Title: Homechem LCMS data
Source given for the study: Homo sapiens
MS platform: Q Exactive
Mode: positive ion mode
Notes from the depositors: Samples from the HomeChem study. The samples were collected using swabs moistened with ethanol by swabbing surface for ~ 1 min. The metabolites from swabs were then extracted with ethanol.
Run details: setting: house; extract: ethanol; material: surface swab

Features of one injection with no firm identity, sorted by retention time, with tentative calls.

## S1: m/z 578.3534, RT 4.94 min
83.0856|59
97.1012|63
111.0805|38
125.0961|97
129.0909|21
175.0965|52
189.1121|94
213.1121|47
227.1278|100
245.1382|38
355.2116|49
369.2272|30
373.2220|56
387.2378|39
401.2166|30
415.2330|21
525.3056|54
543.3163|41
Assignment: Best ion formula, uncertain: C28H52NO11+.

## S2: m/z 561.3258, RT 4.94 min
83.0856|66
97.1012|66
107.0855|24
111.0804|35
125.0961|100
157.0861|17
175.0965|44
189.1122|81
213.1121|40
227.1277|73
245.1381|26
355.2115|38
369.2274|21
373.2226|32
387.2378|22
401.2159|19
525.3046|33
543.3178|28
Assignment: Best ion formula, uncertain: C28H49O11+.

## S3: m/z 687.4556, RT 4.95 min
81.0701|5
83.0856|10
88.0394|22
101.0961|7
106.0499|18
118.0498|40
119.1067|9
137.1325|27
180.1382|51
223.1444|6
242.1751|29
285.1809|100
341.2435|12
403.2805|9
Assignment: C34H63N4O10+; most likely C34H62N4O10 as [M+H]+. No structure assigned. Likely class: Carboxylic acids and derivatives. Confidence 0.82.
Candidates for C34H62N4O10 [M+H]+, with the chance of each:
  CC1(C)CC(NC(=O)OCCCCCCOC(=O)NC2CC(C)(C)CC(C)(CNC(=O)OCCO)C2)CC(C)(CNC(=O)OCCO)C1 (in silico) (15%)
  CC1(C)CC(NC(=O)OCCO)CC(C)(CNC(=O)OCCCCCCOC(=O)NCC2(C)CC(NC(=O)OCCO)CC(C)(C)C2)C1 (in silico) (3%)
  something else (82%)

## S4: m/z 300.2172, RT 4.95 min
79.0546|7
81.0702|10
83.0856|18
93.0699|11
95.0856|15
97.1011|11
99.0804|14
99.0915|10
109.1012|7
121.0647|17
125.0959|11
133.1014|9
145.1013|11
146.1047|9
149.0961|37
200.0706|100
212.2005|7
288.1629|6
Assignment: Best ion formula, uncertain: C16H30NO4+. Another ion of the same compound would help confirm this. Confidence 0.72.

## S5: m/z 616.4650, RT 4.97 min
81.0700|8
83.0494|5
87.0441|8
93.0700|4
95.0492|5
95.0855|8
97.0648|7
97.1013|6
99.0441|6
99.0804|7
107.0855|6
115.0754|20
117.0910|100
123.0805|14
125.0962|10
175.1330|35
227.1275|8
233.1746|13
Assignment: Tentatively PPG (10), CC(O)COC(C)COC(C)COC(C)COC(C)COC(C)COC(C)COC(C)COC(C)COC(C)CO (C30H62O11, [M+NH4]+). Confidence 0.69.
Candidates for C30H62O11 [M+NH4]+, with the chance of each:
  PPG (10), CC(O)COC(C)COC(C)COC(C)COC(C)COC(C)COC(C)COC(C)COC(C)COC(C)CO (69%)
  CC(O)COC(C)COC(C)COC(C)COC(C)COCC(C)OCC(C)OCC(C)OCC(C)OCC(C)O (7%)
  something else (24%)

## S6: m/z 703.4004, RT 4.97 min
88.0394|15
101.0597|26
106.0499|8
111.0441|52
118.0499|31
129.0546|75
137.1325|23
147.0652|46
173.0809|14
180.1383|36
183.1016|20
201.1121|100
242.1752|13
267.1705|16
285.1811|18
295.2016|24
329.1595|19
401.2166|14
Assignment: Ranked ion formulas (unconfirmed): C34H59N2O13+ (score 0.33, explains 100%). Fragments with one fitting formula: 173.0809 C8H13O4+, 147.0652 C6H11O4+, 137.1325 C10H17+, 129.0546 C6H9O3+, 118.0499 C4H8NO3+, 111.0441 C6H7O2+, 101.0597 C5H9O2+, 88.0394 C3H6NO2+.

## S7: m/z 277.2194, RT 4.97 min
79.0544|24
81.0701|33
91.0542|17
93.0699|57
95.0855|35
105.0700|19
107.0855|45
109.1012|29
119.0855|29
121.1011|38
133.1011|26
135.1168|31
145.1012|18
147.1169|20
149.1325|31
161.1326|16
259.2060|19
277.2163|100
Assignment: Ranked ion formulas (unconfirmed): C15H33O2S+ (score 0.17, explains 84%).

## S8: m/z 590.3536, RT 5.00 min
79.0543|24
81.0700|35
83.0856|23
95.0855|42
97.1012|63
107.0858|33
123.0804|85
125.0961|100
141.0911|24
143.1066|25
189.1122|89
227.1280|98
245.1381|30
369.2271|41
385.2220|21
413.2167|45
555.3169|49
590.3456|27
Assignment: Best ion formula, uncertain: C29H52NO11+. Confidence 0.67.

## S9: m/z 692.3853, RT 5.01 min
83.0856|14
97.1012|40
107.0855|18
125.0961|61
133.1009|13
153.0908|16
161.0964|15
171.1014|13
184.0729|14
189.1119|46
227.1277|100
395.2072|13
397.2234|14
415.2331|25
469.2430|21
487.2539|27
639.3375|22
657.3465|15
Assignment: C33H58NO14+; most likely C33H54O14 as [M+NH4]+. No structure assigned. A better scan would help confirm this. Confidence 0.77.

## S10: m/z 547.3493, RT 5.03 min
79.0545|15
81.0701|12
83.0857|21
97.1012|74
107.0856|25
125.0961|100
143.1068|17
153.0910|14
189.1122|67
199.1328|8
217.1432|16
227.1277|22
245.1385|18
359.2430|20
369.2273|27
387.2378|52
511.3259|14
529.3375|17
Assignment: C28H51O10+; most likely C28H50O10 as [M+H]+. No structure assigned. Confidence 0.84.

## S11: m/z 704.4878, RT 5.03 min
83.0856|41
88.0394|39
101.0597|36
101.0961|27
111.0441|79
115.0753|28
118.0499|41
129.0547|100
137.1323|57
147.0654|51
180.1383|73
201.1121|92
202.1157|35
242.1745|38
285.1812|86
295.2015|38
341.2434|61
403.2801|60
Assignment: Fragments with one fitting formula: 147.0654 C6H11O4+, 137.1323 C10H17+, 129.0547 C6H9O3+, 118.0499 C4H8NO3+, 111.0441 C6H7O2+, 101.0597 C5H9O2+, 88.0394 C3H6NO2+, 83.0856 C6H11+.

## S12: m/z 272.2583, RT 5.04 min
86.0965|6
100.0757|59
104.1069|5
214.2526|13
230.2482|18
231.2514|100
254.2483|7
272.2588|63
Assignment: C16H34NO2+; most likely C16H33NO2 as [M+H]+. No structure assigned.

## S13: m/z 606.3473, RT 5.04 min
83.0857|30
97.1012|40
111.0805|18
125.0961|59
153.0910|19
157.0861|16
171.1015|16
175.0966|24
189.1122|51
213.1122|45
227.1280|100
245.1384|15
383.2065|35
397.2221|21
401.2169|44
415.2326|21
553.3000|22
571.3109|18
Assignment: Best ion formula, uncertain: C29H52NO12+.

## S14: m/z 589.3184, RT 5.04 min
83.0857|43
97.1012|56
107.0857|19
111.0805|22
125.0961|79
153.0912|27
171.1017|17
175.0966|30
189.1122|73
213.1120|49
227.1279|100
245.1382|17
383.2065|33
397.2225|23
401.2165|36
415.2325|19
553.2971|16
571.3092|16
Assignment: Precursor loses H2O to 571.3092, 2 H2O to 553.2971. Fragments with one fitting formula: 171.1017 C9H15O3+, 153.0912 C9H13O2+, 125.0961 C8H13O+, 111.0805 C7H11O+, 107.0857 C8H11+, 97.1012 C7H13+, 83.0857 C6H11+.

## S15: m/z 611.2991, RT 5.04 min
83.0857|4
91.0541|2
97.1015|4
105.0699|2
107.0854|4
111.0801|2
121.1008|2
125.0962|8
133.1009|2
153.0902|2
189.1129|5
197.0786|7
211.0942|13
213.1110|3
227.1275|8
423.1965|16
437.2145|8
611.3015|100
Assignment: Fragments with one fitting formula: 133.1009 C10H13+, 125.0962 C8H13O+, 121.1008 C9H13+, 111.0801 C7H11O+, 107.0854 C8H11+, 105.0699 C8H9+, 97.1015 C7H13+, 83.0857 C6H11+.
